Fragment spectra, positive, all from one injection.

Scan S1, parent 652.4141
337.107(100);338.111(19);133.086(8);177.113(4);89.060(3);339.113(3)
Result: Ion formula probably C28H62NO15+. Retention time: 3.5 min.

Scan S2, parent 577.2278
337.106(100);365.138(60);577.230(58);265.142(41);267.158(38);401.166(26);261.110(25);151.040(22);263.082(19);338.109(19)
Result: [M+Na]+ of C27H38O12; a weak lead is Ssioriside, COc1cc(CC(CO)C(COC2OCC(O)C(O)C2O)Cc2cc(OC)c(O)c(OC)c2)cc(OC)c1O or something close to it. Class: Lignan glycosides. This ion alone may not settle the call. Retention time: 3.5 min.
Annotated peaks: 151.040: C8H7O3+; 261.110: C13H18NaO4+; 337.106: C18H18NaO5+; 365.138: C20H22NaO5+; 401.166: C15H29O12+; 577.230: precursor

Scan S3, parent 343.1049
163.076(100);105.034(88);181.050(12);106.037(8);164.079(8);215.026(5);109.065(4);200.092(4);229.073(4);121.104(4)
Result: Ion C15H19O9+, likely [M+H-H2O]+ of C15H20O10; structure open. A better scan would help confirm this. Retention time: 3.8 min.
Annotated peaks: 105.034: C7H5O+; 109.065: C7H9O+; 163.076: C10H11O2+; 181.050: C9H9O4+
Structure candidates for C15H20O10 [M+H-H2O]+, most likely first: 0.24 COc1cc(C(=O)OCC2OC(O)C(O)C(O)C2O)cc(OC)c1O; 0.07 Benzoic acid + 1O, 2MeO, O-Hex, COc1cc(C(=O)OC2OC(CO)C(O)C(O)C2O)cc(OC)c1O; 0.04 COc1cc(C(=O)OC2C(O)OC(CO)C(O)C2O)cc(OC)c1O; 0.03 COc1cc(C(=O)OC2C(O)C(O)OC(CO)C2O)cc(OC)c1O (in silico); 0.62 none of these

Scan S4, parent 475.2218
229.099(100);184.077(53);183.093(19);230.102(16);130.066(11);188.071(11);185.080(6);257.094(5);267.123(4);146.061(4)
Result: Small ions: 130.066 C9H8N+. Formula candidates: C21H36N2O8P+ (score 0.09, explains 100%). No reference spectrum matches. Retention time: 3.8 min.

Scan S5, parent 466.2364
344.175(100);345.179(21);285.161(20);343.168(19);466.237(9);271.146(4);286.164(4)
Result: Formula candidates: C26H32N3O5+ (score 0.20, explains 100%). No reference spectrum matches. Retention time: 3.8 min.

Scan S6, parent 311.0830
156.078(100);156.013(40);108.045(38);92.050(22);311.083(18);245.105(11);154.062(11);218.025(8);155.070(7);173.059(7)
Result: [M+H]+ of C12H14N4O4S, probably Sulfadimethoxine, COc1cc(NS(=O)(=O)c2ccc(N)cc2)nc(OC)n1. Class: Benzene and substituted derivatives. Retention time: 3.9 min.
Annotated peaks: 92.050: C6H6N+ (*c1ccc(N)cc1); 108.045: C6H6NO+; 154.062: C6H8N3O2+ (*Nc1cc(OC)nc(OC)n1); 155.070: C8H11O3+; 156.013: C6H6NO2S+ (*S(=O)(=O)c1ccc(N)cc1); 156.078: C6H10N3O2+ (*Nc1cc(OC)nc(OC)n1); 218.025: C6H8N3O4S+ (*S(=O)(=O)Nc1cc(OC)nc(OC)n1); 245.105: C12H13N4O2+ (loss of H2O2S); 311.083: precursor
Structure candidates for C12H14N4O4S [M+H]+, most likely first: 0.79 Sulfadimethoxine, COc1cc(NS(=O)(=O)c2ccc(N)cc2)nc(OC)n1; 0.09 sulphamoprine, COc1cc(OC)nc(NS(=O)(=O)c2ccc(N)cc2)n1; 0.05 Sulfadoxine, COc1ncnc(NS(=O)(=O)c2ccc(N)cc2)c1OC; 0.07 none of these

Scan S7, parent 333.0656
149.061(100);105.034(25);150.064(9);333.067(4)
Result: [M+Na]+ of C12H14N4O4S, probably Sulfadimethoxine, COc1cc(NS(=O)(=O)c2ccc(N)cc2)nc(OC)n1. Class: Benzene and substituted derivatives. This ion alone may not settle the call. Retention time: 3.9 min.
Annotated peaks: 105.034: C7H5O+; 149.061: C9H9O2+; 333.067: precursor

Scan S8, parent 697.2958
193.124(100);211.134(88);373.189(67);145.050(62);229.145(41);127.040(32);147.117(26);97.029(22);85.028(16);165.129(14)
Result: Precursor loses C12H20O10 to 373.189. Small ions: 147.117 C11H15+, 85.028 C4H5O2+. No formula scored well. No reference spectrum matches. Retention time: 4.0 min.

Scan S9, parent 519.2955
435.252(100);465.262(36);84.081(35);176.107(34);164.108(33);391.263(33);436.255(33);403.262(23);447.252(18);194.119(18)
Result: Ion C24H43N2O10+, likely [M+H]+ of C24H42N2O10; structure open. A better scan would help confirm this. Retention time: 4.1 min.
Annotated peaks: 84.081: C5H10N+; 164.108: C10H14NO+; 176.107: C11H14NO+; 391.263: C22H35N2O4+; 403.262: C23H35N2O4+; 435.252: C23H35N2O6+ (loss of CH8O4); 447.252: C24H35N2O6+ (loss of H8O4); 465.262: C24H37N2O7+ (loss of 3 H2O)

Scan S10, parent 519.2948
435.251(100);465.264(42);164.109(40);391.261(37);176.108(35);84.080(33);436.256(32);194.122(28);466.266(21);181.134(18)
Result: Ion formula probably C24H43N2O10+. Retention time: 4.1 min.
Annotated peaks: 84.080: C5H10N+; 176.108: C11H14NO+; 181.134: C10H17N2O+; 391.261: C22H35N2O4+; 435.251: C23H35N2O6+ (loss of CH8O4); 465.264: C24H37N2O7+ (loss of 3 H2O)

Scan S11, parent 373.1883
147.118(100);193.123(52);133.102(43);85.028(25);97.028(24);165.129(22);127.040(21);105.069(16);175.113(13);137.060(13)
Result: The ion is C18H29O8+. A better scan would help confirm this. Retention time: 4.1 min.
Annotated peaks: 85.028: C4H5O2+; 97.028: C5H5O2+; 105.069: C8H9+; 127.040: C6H7O3+; 133.102: C10H13+; 137.060: C8H9O2+; 147.118: C11H15+; 175.113: C12H15O+; 193.123: C12H17O2+

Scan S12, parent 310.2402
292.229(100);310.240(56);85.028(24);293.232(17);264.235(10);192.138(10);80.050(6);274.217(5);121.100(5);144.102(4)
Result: Ion formula probably C18H32NO3+. A better scan would help confirm this. Retention time: 4.2 min.
Annotated peaks: 80.050: C5H6N+; 85.028: C4H5O2+; 121.100: C9H13+; 144.102: C7H14NO2+; 192.138: C12H18NO+; 274.217: C18H28NO+ (loss of 2 H2O); 292.229: C18H30NO2+ (loss of H2O); 310.240: precursor

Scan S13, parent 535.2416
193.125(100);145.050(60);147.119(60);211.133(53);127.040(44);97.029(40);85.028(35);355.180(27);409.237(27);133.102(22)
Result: The ion is C24H39O13+. Retention time: 4.2 min.
Annotated peaks: 85.028: C4H5O2+; 97.029: C5H5O2+; 127.040: C6H7O3+; 133.102: C10H13+; 145.050: C6H9O4+; 211.133: C12H19O3+

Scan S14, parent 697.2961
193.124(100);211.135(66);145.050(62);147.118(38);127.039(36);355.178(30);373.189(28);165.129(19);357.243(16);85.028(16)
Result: Precursor loses C12H20O10 to 373.189. Small ions: 165.129 C11H17O+, 147.118 C11H15+, 85.028 C4H5O2+. No formula scored well. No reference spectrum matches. Retention time: 4.2 min.

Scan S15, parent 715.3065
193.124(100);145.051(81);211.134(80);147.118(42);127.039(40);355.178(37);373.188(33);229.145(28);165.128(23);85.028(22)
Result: Small ions: 165.128 C11H17O+, 147.118 C11H15+, 85.028 C4H5O2+. No formula scored well. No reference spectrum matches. Retention time: 4.3 min.

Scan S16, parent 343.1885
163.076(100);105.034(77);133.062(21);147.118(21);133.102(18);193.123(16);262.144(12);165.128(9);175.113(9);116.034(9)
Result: Ion formula probably C14H32O7P+. This spectrum alone may not be enough to confirm it. Retention time: 4.4 min.
Annotated peaks: 105.034: C7H5O+; 133.102: C10H13+; 147.118: C11H15+; 163.076: C10H11O2+; 165.128: C11H17O+; 175.113: C12H15O+; 193.123: C12H17O2+
Structure candidates for C14H31O7P [M+H]+, most likely first: 0.12 bis(2-butoxyethyl) 2-hydroxyethyl phosphate, CCCCOCCOP(=O)(OCCO)OCCOCCCC; 0.88 none of these

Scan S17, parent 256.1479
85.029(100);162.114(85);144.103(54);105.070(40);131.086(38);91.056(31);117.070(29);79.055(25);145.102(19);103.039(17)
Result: Small ions: 105.070 C8H9+, 91.056 C7H7+, 79.055 C6H7+. No formula scored well. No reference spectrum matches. Retention time: 4.4 min.

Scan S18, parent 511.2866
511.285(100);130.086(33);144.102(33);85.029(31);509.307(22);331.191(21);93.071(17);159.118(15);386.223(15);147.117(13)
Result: Small ions: 159.118 C12H15+, 147.117 C11H15+, 93.071 C7H9+, 85.029 C4H5O2+. No formula scored well. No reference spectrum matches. Retention time: 4.4 min.

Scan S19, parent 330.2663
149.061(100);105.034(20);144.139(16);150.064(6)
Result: Ion formula probably C18H36NO4+. A better scan would help confirm this. Retention time: 4.4 min.
Annotated peaks: 105.034: C7H5O+; 144.139: C8H18NO+; 149.061: C9H9O2+

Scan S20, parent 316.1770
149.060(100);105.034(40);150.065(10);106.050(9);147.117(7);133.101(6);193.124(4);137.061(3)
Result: [M+NH4]+ of C15H22O6, probably 2-[2-[2-(2-hydroxyethoxy)ethoxy]ethoxy]ethyl benzoate, O=C(OCCOCCOCCOCCO)c1ccccc1. Class: Benzene and substituted derivatives. Retention time: 4.5 min.
Annotated peaks: 105.034: C7H5O+ benzoyl; 133.101: C10H13+; 147.117: C11H15+; 149.060: C9H9O2+ (*CCOC(=O)c1ccccc1); 193.124: C12H17O2+
Structure candidates for C15H22O6 [M+NH4]+, most likely first: 0.77 2-[2-[2-(2-hydroxyethoxy)ethoxy]ethoxy]ethyl benzoate, O=C(OCCOCCOCCOCCO)c1ccccc1; 0.23 none of these

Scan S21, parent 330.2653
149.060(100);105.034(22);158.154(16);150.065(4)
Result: Ion C18H36NO4+, likely [M+H]+ of C18H35NO4; structure open. A better scan would help confirm this. Retention time: 4.5 min.
Annotated peaks: 105.034: C7H5O+; 149.060: C9H9O2+; 158.154: C9H20NO+

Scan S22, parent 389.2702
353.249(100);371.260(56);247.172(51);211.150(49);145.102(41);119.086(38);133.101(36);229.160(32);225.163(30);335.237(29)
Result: Likely CC(CCC(=O)O)C1CCC2C3C(O)C(O)C4CC(O)CCC4(C)C3CC(O)C12C or a close isomer (C24H40O6, [M+H-2H2O]+). Class: Steroids and steroid derivatives. Retention time: 4.6 min.
Annotated peaks: 119.086: C9H11+; 133.101: C10H13+; 145.102: C11H13+; 211.150: C16H19+; 225.163: C17H21+; 229.160: C16H21O+; 335.237: C24H31O+ (loss of 3 H2O); 353.249: C24H33O2+ (loss of 2 H2O); 371.260: C24H35O3+ (loss of H2O)
Structure candidates, most likely first: 0.11 3beta,7alpha,12alpha-Trihydroxychol-5-en-24-oic Acid, CC(CCC(=O)O)C1CCC2C3C(O)C=C4CC(O)CCC4(C)C3CC(O)C12C as [M+H-H2O]+; 0.05 CC(CCC(=O)O)C1CCC2C3C(O)C(O)C4CC(O)CCC4(C)C3CC(O)C12C as [M+H-2H2O]+; 0.04 CC(CCC(=O)O)C1CCC2C3C(=O)C(O)C4CC(O)CCC4(C)C3CCC12C as [M+H-H2O]+; 0.80 none of these

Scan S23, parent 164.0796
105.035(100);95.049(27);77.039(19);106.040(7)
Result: The ion is C10H11O2+. The selected precursor is its M+1 isotope peak. Retention time: 4.6 min.

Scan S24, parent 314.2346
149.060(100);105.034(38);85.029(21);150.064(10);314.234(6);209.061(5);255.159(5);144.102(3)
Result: Ion formula probably C17H32NO4+. A better scan would help confirm this. Retention time: 4.6 min.
Annotated peaks: 85.029: C4H5O2+; 105.034: C7H5O+; 149.060: C9H9O2+; 255.159: C14H23O4+ (loss of C3H9N); 314.234: precursor

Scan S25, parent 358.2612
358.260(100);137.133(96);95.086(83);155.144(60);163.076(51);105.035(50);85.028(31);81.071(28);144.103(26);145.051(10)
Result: Ion C19H36NO5+, likely [M+H]+ of C19H35NO5; structure open. Retention time: 4.7 min.
Annotated peaks: 81.071: C6H9+; 85.028: C4H5O2+; 95.086: C7H11+; 105.035: C7H5O+; 137.133: C10H17+; 144.103: C7H14NO2+; 145.051: C6H9O4+; 155.144: C10H19O+; 163.076: C10H11O2+; 358.260: precursor

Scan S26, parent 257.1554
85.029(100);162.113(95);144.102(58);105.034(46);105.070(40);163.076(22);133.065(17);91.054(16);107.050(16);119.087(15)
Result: The ion is C17H21O2+. A better scan would help confirm this. Retention time: 4.7 min.
Annotated peaks: 85.029: C4H5O2+; 91.054: C7H7+; 105.034: C7H5O+; 105.070: C8H9+; 107.050: C7H7O+; 119.087: C9H11+; 133.065: C9H9O+; 163.076: C10H11O2+ (loss of C7H10)

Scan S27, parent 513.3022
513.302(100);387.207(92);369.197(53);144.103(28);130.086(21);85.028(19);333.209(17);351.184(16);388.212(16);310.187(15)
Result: Small ions: 144.103 C7H14NO2+. No formula scored well. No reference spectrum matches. Retention time: 4.7 min.

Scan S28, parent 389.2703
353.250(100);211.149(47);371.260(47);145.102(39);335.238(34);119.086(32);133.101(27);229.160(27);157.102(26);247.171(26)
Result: Likely CC(CCC(=O)O)C1CCC2C3C(O)C(O)C4CC(O)CCC4(C)C3CC(O)C12C or a close isomer (C24H40O6, [M+H-2H2O]+). Class: Steroids and steroid derivatives. Retention time: 4.7 min.
Annotated peaks: 119.086: C9H11+; 133.101: C10H13+; 145.102: C11H13+; 157.102: C12H13+; 211.149: C16H19+; 229.160: C16H21O+; 247.171: C16H23O2+; 335.238: C24H31O+ (loss of 3 H2O); 353.250: C24H33O2+ (loss of 2 H2O); 371.260: C24H35O3+ (loss of H2O)
Structure candidates, most likely first: 0.11 3beta,7alpha,12alpha-Trihydroxychol-5-en-24-oic Acid, CC(CCC(=O)O)C1CCC2C3C(O)C=C4CC(O)CCC4(C)C3CC(O)C12C as [M+H-H2O]+; 0.05 CC(CCC(=O)O)C1CCC2C3C(O)C(O)C4CC(O)CCC4(C)C3CC(O)C12C as [M+H-2H2O]+; 0.04 CC(CCC(=O)O)C1CCC2C3C(=O)C(O)C4CC(O)CCC4(C)C3CCC12C as [M+H-H2O]+; 0.80 none of these

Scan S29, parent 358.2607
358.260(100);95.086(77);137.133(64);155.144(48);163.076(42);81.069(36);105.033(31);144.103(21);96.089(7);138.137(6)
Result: Ion C19H36NO5+, likely [M+H]+ of C19H35NO5; structure open. Retention time: 4.7 min.
Annotated peaks: 81.069: C6H9+; 95.086: C7H11+; 105.033: C7H5O+; 137.133: C10H17+; 144.103: C7H14NO2+; 155.144: C10H19O+; 163.076: C10H11O2+; 358.260: precursor

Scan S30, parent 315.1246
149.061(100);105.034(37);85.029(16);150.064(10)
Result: Tentatively Diethylene glycol dibenzoate, O=C(OCCOCCOC(=O)c1ccccc1)c1ccccc1 (C18H18O5, [M+H]+). Retention time: 4.8 min.
Annotated peaks: 85.029: C4H5O2+; 105.034: C7H5O+; 149.061: C9H9O2+
Structure candidates for C18H18O5 [M+H]+, most likely first: 0.56 Diethylene glycol dibenzoate, O=C(OCCOCCOC(=O)c1ccccc1)c1ccccc1; 0.44 none of these

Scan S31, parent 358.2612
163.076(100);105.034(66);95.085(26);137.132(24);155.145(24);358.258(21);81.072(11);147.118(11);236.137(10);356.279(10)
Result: The ion is C19H36NO5+. A better scan would help confirm this. Retention time: 4.8 min.
Annotated peaks: 95.085: C7H11+; 105.034: C7H5O+; 137.132: C10H17+; 147.118: C11H15+; 163.076: C10H11O2+; 358.258: precursor

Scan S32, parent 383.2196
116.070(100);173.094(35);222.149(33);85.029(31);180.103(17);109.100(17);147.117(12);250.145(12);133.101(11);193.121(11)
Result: Ion C19H31N2O6+, likely [M+H]+ of C19H30N2O6; structure open. Retention time: 4.8 min.
Annotated peaks: 85.029: C4H5O2+; 109.100: C8H13+; 116.070: C5H10NO2+; 133.101: C10H13+; 147.117: C11H15+; 180.103: C10H14NO2+; 193.121: C12H17O2+; 222.149: C13H20NO2+; 250.145: C14H20NO3+

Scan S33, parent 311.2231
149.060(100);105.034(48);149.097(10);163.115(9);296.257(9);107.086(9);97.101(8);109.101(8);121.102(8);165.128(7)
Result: Ion formula probably C18H31O4+. Retention time: 4.9 min.
Annotated peaks: 97.101: C7H13+; 105.034: C7H5O+; 107.086: C8H11+; 109.101: C8H13+; 121.102: C9H13+; 149.060: C9H9O2+; 149.097: C10H13O+; 165.128: C11H17O+

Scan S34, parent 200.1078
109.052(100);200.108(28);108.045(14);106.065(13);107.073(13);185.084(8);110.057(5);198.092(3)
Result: [M+H]+ of C13H13NO; a weak lead is 3-(4-methylanilino)phenol, Cc1ccc(Nc2cccc(O)c2)cc1 or something close to it. Retention time: 5.1 min.
Annotated peaks: 106.065: C7H8N+ (loss of C6H6O); 108.045: C6H6NO+ (loss of C7H8); 200.108: precursor

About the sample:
Organism or sample type: Homo sapiens
Acquired on: maXis
Study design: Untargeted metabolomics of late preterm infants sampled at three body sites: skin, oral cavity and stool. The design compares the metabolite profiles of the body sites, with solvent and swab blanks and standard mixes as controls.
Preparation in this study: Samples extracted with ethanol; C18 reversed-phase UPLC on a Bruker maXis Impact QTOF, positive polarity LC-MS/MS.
Method: C18 RP-UPLC maXis Impact positive mode
Clinical group: healthy late preterm infant
Material: feces
